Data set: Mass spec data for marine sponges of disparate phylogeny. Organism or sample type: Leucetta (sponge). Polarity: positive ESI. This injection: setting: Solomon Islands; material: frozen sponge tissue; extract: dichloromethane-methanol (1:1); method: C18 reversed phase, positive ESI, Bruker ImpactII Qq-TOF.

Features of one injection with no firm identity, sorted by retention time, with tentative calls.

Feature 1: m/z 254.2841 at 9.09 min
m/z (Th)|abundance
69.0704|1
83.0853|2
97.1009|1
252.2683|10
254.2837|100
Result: Ion formula C17H36N+; adduct and structure open.

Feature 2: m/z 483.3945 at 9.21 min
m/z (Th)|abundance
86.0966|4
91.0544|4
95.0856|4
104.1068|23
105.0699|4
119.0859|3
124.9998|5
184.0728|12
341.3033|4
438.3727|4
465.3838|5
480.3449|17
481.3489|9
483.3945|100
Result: Precursor loses H2O to 465.3838, CH3NO to 438.3727. Fragments with one fitting formula: 119.0859 C9H11+, 105.0699 C8H9+, 104.1068 C5H14NO+, 95.0856 C7H11+, 91.0544 C7H7+, 86.0966 C5H12N+. Commonly read as 104.1068 (choline), 91.0544 (benzyl or tropylium), though other structures fit.

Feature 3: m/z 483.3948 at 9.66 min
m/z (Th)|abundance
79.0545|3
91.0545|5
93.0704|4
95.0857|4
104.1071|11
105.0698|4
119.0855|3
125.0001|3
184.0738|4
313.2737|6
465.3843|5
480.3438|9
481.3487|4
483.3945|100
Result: Precursor loses H2O to 465.3843. Fragments with one fitting formula: 119.0855 C9H11+, 105.0698 C8H9+, 104.1071 C5H14NO+, 95.0857 C7H11+, 93.0704 C7H9+, 91.0545 C7H7+, 79.0545 C6H7+. Commonly read as 104.1071 (choline), 91.0545 (benzyl or tropylium), though other structures fit.

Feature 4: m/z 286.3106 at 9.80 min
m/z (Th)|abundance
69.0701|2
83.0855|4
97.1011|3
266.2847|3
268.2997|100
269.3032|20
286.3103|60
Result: Tentatively 1-aminooctadecan-4-ol, CCCCCCCCCCCCCCC(O)CCCN or a related isomer (C18H39NO, [M+H]+).
Fragment ions: 83.0855: C6H11+ | 268.2997: C18H38N+ | 286.3103: C18H40NO+ precursor

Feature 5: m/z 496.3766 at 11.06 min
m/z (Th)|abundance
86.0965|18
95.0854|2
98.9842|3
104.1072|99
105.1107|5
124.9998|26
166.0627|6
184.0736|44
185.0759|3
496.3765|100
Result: Probably LPC O-17:0, C25H54NO6P, as [M+H]+.
Fragment ions: 86.0965: C5H12N+ | 104.1072: C5H14NO+ | 124.9998: C2H6O4P+ | 166.0627: C5H13NO3P+ | 184.0736: C5H15NO4P+ | 496.3765: C25H55NO6P+ precursor

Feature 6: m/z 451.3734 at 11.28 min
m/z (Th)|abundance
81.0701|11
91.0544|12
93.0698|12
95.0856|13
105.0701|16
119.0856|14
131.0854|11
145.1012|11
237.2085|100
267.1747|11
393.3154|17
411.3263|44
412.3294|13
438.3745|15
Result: Fragments with one fitting formula: 119.0856 C9H11+, 105.0701 C8H9+, 95.0856 C7H11+, 93.0698 C7H9+, 91.0544 C7H7+, 81.0701 C6H9+.

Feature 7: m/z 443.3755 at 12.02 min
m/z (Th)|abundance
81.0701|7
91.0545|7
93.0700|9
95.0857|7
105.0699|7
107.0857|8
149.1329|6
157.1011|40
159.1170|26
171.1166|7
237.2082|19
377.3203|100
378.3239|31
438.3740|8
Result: Fragments with one fitting formula: 171.1166 C13H15+, 159.1170 C12H15+, 157.1011 C12H13+, 149.1329 C11H17+, 107.0857 C8H11+, 105.0699 C8H9+, 95.0857 C7H11+, 93.0700 C7H9+, 91.0545 C7H7+, 81.0701 C6H9+.

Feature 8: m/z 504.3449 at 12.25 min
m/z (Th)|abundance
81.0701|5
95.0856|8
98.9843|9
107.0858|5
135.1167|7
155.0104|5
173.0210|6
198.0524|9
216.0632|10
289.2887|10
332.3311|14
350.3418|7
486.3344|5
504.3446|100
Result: A weak lead: LPE O-21:3, C26H50NO6P, [M+H]+.
Fragment ions: 81.0701: C6H9+ | 95.0856: C7H11+ | 98.9843: H4O4P+ | 107.0858: C8H11+ | 135.1167: C10H15+ | 155.0104: C3H8O5P+ | 173.0210: C3H10O6P+ | 198.0524: C5H13NO5P+ | 216.0632: C5H15NO6P+ | 289.2887: C21H37+ | 332.3311: C23H42N+ | 350.3418: C23H44NO+ | 486.3344: C26H49NO5P+ | 504.3446: C26H51NO6P+ precursor

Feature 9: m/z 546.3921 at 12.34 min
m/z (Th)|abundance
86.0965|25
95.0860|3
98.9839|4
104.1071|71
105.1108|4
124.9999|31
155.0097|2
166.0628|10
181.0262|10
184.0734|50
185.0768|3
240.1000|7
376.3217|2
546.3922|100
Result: A weak lead: LPC O-21:3, C29H56NO6P, [M+H]+.
Fragment ions: 86.0965: C5H12N+ | 98.9839: H4O4P+ | 104.1071: C5H14NO+ | 124.9999: C2H6O4P+ | 166.0628: C5H13NO3P+ | 181.0262: C5H10O5P+ | 184.0734: C5H15NO4P+ | 546.3922: C29H57NO6P+ precursor

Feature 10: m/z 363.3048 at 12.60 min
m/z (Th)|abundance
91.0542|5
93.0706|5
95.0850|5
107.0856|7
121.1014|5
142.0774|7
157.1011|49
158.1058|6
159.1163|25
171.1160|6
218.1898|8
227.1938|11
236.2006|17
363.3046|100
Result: Tentative composition C27H39+. This scan alone may not settle the call.
Chance of each structure for C27H42O2 [M+H-2H2O]+: CC(C)=CCCC(C)C1CCC2C3=CC=C4CC(O)CC(O)C4(C)C3CCC21C (0.13) | CC(C)=CCCC(C)C1CCC2C(C=CC3=C(C)C(O)CC(O)C3)=CCCC21C (0.04) | not listed (0.83)
Fragment ions: 91.0542: C7H7+ | 93.0706: C7H9+ | 95.0850: C7H11+ | 107.0856: C8H11+ | 157.1011: C12H13+ | 159.1163: C12H15+ | 171.1160: C13H15+ | 363.3046: C27H39+ precursor

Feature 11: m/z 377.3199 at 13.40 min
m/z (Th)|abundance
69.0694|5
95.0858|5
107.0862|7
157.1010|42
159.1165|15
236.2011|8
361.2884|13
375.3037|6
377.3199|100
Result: Tentative composition C28H41+.
Chance of each structure for C28H44O2 [M+H-2H2O]+: CC(C)C(C)C=CC(C)C1CCC2C3=CC=C4CC(O)C(O)CC4(C)C3CCC21C (0.05) | CC1=C(C=CC2=CCCC3(C)C2CCC3C(C)C=CC(C)C(C)C)CC(O)CC1O (0.05) | not listed (0.90)
Fragment ions: 69.0694: C5H9+ | 95.0858: C7H11+ | 107.0862: C8H11+ | 157.1010: C12H13+ | 159.1165: C12H15+ | 361.2884: C27H37+ | 377.3199: C28H41+ precursor

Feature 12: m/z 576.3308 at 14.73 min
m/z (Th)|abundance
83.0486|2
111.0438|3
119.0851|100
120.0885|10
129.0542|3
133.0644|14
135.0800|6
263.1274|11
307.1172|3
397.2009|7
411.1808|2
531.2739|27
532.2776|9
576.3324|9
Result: Precursor loses C2H7N to 531.2739. Fragments with one fitting formula: 119.0851 C9H11+.

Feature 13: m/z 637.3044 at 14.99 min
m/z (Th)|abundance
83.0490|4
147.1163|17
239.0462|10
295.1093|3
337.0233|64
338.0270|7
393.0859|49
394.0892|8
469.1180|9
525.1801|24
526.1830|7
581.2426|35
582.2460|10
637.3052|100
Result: Tentative composition C33H51O8P2+.
Fragment ions: 83.0490: C5H7O+ | 147.1163: C11H15+ | 393.0859: C15H23O8P2+ | 469.1180: C21H27O8P2+ | 525.1801: C25H35O8P2+ | 581.2426: C29H43O8P2+ | 637.3052: C33H51O8P2+ precursor

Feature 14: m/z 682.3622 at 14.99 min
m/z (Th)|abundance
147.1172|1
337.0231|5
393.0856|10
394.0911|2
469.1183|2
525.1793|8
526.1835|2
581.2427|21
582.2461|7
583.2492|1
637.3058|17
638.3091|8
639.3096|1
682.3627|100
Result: Precursor loses C2H7N to 637.3058. Fragments with one fitting formula: 147.1172 C11H15+.

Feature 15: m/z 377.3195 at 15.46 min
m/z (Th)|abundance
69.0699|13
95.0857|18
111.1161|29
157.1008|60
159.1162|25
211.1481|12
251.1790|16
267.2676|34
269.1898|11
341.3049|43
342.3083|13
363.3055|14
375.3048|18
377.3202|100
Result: Ion formula C28H41+; adduct and structure open. This scan alone may not settle the call.
Fragment ions: 69.0699: C5H9+ | 95.0857: C7H11+ | 111.1161: C8H15+ | 157.1008: C12H13+ | 159.1162: C12H15+ | 211.1481: C16H19+ | 251.1790: C19H23+ | 363.3055: C27H39+ | 377.3202: C28H41+ precursor
